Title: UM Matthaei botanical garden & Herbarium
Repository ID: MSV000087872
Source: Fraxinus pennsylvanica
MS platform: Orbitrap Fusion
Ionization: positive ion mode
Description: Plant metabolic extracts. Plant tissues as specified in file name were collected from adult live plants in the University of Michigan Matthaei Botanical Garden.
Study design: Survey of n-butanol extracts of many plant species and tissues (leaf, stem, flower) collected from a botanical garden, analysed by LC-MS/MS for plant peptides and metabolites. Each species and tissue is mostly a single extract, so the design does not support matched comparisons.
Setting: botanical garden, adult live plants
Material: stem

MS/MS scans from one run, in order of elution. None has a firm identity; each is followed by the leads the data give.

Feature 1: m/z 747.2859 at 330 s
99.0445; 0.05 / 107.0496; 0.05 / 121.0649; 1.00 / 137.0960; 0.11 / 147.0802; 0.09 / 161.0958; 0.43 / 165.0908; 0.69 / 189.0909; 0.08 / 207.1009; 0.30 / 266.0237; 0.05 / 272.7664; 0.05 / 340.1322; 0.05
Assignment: Fragments with one fitting formula: 137.0960 C9H13O+, 121.0649 C8H9O+, 99.0445 C5H7O2+. Formula: undetermined. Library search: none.

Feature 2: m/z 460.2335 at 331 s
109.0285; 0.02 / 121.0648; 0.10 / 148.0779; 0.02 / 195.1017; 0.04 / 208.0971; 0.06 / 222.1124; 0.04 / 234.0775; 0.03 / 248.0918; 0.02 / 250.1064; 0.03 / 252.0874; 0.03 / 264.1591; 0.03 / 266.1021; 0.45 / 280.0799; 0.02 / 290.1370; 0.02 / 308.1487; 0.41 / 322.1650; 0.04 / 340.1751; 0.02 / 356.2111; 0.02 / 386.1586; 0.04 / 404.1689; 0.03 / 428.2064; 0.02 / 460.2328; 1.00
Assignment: Tentative composition C25H34NO7+. Confidence 0.53.
Annotated peaks: m/z 121.0648 C8H9O+; m/z 195.1017 C11H15O3+; m/z 208.0971 C11H14NO3+; m/z 222.1124 C12H16NO3+; m/z 248.0918 C13H14NO4+; m/z 250.1064 C13H16NO4+; m/z 252.0874 C12H14NO5+; m/z 264.1591 C15H22NO3+; m/z 266.1021 C13H16NO5+; m/z 308.1487 C16H22NO5+; m/z 322.1650 C17H24NO5+; m/z 340.1751 C17H26NO6+; m/z 386.1586 C21H24NO6+ (C4H10O lost); m/z 404.1689 C21H26NO7+ (C4H8 lost); m/z 428.2064 C24H30NO6+ (CH4O lost); m/z 460.2328 precursor

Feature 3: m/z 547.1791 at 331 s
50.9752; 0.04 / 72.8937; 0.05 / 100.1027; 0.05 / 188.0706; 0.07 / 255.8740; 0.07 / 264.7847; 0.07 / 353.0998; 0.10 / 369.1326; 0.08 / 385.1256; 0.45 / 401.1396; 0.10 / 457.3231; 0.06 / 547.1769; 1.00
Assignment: Tentative composition C25H32NaO12+. Confidence 0.70.
Annotated peaks: m/z 353.0998 C18H18NaO6+; m/z 369.1326 C21H21O6+; m/z 385.1256 C19H22NaO7+; m/z 547.1769 precursor

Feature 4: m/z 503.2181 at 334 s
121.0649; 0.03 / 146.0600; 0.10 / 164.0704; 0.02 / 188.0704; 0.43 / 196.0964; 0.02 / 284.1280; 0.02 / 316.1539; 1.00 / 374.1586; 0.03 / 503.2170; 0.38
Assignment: Tentative composition C29H31N2O6+. Confidence 0.60.
Annotated peaks: m/z 146.0600 C9H8NO+; m/z 188.0704 C11H10NO2+; m/z 316.1539 C18H22NO4+; m/z 503.2170 precursor

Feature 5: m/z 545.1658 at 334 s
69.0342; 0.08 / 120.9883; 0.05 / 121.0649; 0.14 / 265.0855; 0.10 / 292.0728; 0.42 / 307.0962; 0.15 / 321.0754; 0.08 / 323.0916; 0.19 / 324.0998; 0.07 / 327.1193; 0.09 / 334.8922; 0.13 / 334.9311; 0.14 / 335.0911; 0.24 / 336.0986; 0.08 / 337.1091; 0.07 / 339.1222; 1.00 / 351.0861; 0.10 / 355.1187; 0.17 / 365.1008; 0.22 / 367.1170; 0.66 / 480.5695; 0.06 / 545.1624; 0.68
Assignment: Tentative composition C27H29O12+. Confidence 0.75.
Annotated peaks: m/z 69.0342 C4H5O+; m/z 121.0649 C8H9O+; m/z 265.0855 C17H13O3+; m/z 292.0728 C18H12O4+•; m/z 307.0962 C19H15O4+; m/z 321.0754 C19H13O5+; m/z 323.0916 C19H15O5+; m/z 335.0911 C20H15O5+; m/z 339.1222 C20H19O5+; m/z 351.0861 C20H15O6+; m/z 365.1008 C21H17O6+; m/z 367.1170 C21H19O6+; m/z 545.1624 precursor

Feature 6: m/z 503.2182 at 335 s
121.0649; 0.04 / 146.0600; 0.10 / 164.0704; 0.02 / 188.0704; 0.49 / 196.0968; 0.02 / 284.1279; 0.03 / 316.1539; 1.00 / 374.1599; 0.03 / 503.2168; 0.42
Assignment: Tentative composition C29H31N2O6+. Confidence 0.60.
Annotated peaks: m/z 146.0600 C9H8NO+; m/z 188.0704 C11H10NO2+; m/z 316.1539 C18H22NO4+; m/z 503.2168 precursor

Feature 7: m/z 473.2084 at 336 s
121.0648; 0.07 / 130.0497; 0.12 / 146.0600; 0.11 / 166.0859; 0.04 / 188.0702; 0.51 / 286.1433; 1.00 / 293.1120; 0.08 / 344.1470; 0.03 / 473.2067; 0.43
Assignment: Fragments with one fitting formula: 130.0497 C5H8NO3+, 121.0648 C8H9O+. Ranked ion formulas (unconfirmed): C23H34N2NaO5S+ 0.10. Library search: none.

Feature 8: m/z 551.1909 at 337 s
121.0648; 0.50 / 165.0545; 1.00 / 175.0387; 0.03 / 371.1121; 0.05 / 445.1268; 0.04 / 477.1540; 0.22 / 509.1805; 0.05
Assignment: Tentative composition C30H31O10+. Confidence 0.50.
Annotated peaks: m/z 121.0648 C8H9O+; m/z 165.0545 C9H9O3+; m/z 371.1121 C20H19O7+; m/z 445.1268 C26H21O7+; m/z 477.1540 C27H25O8+ (C3H6O2 lost); m/z 509.1805 C28H29O9+ (C2H2O lost)

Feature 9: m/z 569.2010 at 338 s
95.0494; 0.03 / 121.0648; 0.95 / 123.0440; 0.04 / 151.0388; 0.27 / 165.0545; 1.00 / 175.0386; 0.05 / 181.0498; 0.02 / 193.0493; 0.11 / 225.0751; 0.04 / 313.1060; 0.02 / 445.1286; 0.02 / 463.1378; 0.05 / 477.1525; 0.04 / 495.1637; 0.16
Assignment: Tentative composition C30H33O11+. Confidence 0.82.
Annotated peaks: m/z 121.0648 C8H9O+; m/z 151.0388 C8H7O3+; m/z 165.0545 C9H9O3+; m/z 175.0386 C10H7O3+; m/z 193.0493 C10H9O4+; m/z 463.1378 C26H23O8+; m/z 477.1525 C27H25O8+ (C3H8O3 lost); m/z 495.1637 C27H27O9+ (C3H6O2 lost)

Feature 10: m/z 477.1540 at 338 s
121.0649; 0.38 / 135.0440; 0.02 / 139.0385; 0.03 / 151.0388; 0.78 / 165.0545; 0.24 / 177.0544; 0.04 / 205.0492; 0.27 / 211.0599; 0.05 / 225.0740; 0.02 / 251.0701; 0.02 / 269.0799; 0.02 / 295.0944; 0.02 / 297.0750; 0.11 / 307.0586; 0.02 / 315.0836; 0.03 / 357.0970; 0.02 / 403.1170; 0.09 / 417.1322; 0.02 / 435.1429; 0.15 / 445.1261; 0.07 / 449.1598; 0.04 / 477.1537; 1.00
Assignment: Losses from the precursor: C2H2O to 435.1429. Ranked ion formulas (unconfirmed): C27H25O8+ 0.83. Assuming C27H25O8+: assigned ions: 449.1598 C26H25O7+, 435.1429 C25H23O7+, 403.1170 C24H19O6+, 297.0750 C17H13O5+, 211.0599 C10H11O5+, 205.0492 C11H9O4+, 177.0544 C10H9O3+, 165.0545 C9H9O3+, 151.0388 C8H7O3+, 121.0649 C8H9O+. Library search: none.

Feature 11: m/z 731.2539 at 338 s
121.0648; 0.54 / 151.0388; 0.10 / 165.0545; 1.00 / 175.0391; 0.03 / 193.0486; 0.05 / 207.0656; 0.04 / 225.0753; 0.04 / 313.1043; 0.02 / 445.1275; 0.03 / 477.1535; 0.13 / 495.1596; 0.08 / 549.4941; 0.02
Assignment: Tentative composition C36H43O16+. Confidence 0.69.
Annotated peaks: m/z 121.0648 C8H9O+; m/z 151.0388 C8H7O3+; m/z 165.0545 C9H9O3+; m/z 193.0486 C10H9O4+; m/z 207.0656 C11H11O4+; m/z 225.0753 C11H13O5+; m/z 477.1535 C27H25O8+

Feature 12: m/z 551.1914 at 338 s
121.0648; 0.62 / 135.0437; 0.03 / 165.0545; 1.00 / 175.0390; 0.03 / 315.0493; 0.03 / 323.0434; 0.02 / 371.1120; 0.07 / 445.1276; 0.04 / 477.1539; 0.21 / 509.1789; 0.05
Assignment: Tentative composition C30H31O10+. Confidence 0.50.
Annotated peaks: m/z 121.0648 C8H9O+; m/z 165.0545 C9H9O3+; m/z 371.1120 C20H19O7+; m/z 445.1276 C26H21O7+; m/z 477.1539 C27H25O8+ (C3H6O2 lost); m/z 509.1789 C28H29O9+ (C2H2O lost)

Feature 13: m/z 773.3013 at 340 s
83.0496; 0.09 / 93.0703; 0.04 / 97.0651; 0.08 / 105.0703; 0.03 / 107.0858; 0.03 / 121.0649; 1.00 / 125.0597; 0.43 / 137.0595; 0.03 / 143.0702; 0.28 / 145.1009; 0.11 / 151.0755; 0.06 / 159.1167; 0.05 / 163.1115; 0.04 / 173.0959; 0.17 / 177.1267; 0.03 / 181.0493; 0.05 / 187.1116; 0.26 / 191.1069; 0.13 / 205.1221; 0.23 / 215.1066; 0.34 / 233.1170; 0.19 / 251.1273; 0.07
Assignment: Fragments with one fitting formula: 159.1167 C12H15+, 151.0755 C9H11O2+, 145.1009 C11H13+, 143.0702 C7H11O3+, 125.0597 C7H9O2+, 121.0649 C8H9O+, 97.0651 C6H9O+, 83.0496 C5H7O+. Formula: undetermined. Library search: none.

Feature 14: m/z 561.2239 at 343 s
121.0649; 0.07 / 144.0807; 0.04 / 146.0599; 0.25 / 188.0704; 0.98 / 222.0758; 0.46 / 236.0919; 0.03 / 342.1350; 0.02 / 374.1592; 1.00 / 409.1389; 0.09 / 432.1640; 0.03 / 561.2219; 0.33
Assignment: Fragments with one fitting formula: 121.0649 C8H9O+. Ranked ion formulas (unconfirmed): C31H33N2O8+ 0.15. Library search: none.

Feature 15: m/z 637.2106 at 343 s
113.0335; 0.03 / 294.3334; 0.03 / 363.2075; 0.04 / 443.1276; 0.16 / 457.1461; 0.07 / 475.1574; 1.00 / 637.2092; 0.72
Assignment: Tentative composition C28H38NaO15+. Confidence 0.65.
Annotated peaks: m/z 457.1461 C22H26NaO9+; m/z 475.1574 C22H28NaO10+; m/z 637.2092 precursor

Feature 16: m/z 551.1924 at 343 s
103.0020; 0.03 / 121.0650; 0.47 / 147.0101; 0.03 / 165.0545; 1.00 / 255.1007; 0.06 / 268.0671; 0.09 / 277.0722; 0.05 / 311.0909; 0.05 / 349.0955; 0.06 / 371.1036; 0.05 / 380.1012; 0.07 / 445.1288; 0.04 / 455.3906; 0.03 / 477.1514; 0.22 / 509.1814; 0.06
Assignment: Tentative composition C30H31O10+. Confidence 0.50.
Annotated peaks: m/z 121.0650 C8H9O+; m/z 165.0545 C9H9O3+; m/z 255.1007 C16H15O3+; m/z 311.0909 C18H15O5+; m/z 509.1814 C28H29O9+ (C2H2O lost)

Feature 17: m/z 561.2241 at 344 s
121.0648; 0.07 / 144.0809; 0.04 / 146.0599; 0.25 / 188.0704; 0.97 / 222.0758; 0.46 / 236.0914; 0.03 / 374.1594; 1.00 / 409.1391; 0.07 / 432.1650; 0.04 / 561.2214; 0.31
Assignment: Fragments with one fitting formula: 121.0648 C8H9O+. Ranked ion formulas (unconfirmed): C31H33N2O8+ 0.09. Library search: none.

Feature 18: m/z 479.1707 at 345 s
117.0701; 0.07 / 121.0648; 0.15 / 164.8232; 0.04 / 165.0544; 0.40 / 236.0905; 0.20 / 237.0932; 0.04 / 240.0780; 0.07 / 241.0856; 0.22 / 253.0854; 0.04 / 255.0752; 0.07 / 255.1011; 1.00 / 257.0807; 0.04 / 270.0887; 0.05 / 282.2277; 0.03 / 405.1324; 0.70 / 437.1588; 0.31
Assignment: Losses from the precursor: C2H2O to 437.1588. Fragments with one fitting formula: 121.0648 C8H9O+, 117.0701 C9H9+. Formula: undetermined. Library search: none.

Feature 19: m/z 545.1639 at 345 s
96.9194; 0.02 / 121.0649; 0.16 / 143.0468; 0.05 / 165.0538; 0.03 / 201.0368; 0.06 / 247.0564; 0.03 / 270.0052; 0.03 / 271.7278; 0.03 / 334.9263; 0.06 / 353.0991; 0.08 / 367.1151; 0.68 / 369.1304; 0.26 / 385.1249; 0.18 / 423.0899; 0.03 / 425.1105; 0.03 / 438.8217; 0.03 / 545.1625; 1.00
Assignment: C25H30NaO12+; most likely C25H30O12 as [M+Na]+. No structure assigned. Class: Prenol lipids. Confidence 0.89.
Annotated peaks: m/z 121.0649 C8H9O+; m/z 143.0468 C8H8NaO+; m/z 165.0538 C9H9O3+; m/z 201.0368 C6H10NaO6+; m/z 353.0991 C18H18NaO6+; m/z 367.1151 C19H20NaO6+; m/z 369.1304 C19H22NaO6+; m/z 385.1249 C19H22NaO7+; m/z 423.0899 C17H20NaO11+; m/z 545.1625 precursor

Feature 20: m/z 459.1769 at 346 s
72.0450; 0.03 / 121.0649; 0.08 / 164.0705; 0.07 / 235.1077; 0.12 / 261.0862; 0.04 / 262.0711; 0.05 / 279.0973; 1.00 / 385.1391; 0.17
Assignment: Fragments with one fitting formula: 121.0649 C8H9O+. Ranked ion formulas (unconfirmed): C23H27N2O8+ 0.35. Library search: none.

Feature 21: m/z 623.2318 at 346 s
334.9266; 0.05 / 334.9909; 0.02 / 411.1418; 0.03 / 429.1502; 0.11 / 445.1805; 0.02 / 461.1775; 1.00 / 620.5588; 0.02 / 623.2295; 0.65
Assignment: C28H40NaO14+; most likely C28H40O14 as [M+Na]+. No structure assigned. Confidence 0.88.
Annotated peaks: m/z 429.1502 C21H26NaO8+; m/z 461.1775 C22H30NaO9+; m/z 623.2295 precursor

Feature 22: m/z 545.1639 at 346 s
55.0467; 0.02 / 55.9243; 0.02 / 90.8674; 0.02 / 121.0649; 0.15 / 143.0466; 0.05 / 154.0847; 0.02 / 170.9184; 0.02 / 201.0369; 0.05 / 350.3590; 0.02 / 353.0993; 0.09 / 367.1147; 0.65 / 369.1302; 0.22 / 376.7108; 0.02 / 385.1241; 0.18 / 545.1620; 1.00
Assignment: C25H30NaO12+; most likely C25H30O12 as [M+Na]+. No structure assigned. Class: Prenol lipids. Confidence 0.90.
Annotated peaks: m/z 121.0649 C8H9O+; m/z 143.0466 C8H8NaO+; m/z 201.0369 C6H10NaO6+; m/z 353.0993 C18H18NaO6+; m/z 367.1147 C19H20NaO6+; m/z 369.1302 C19H22NaO6+; m/z 385.1241 C19H22NaO7+; m/z 545.1620 precursor
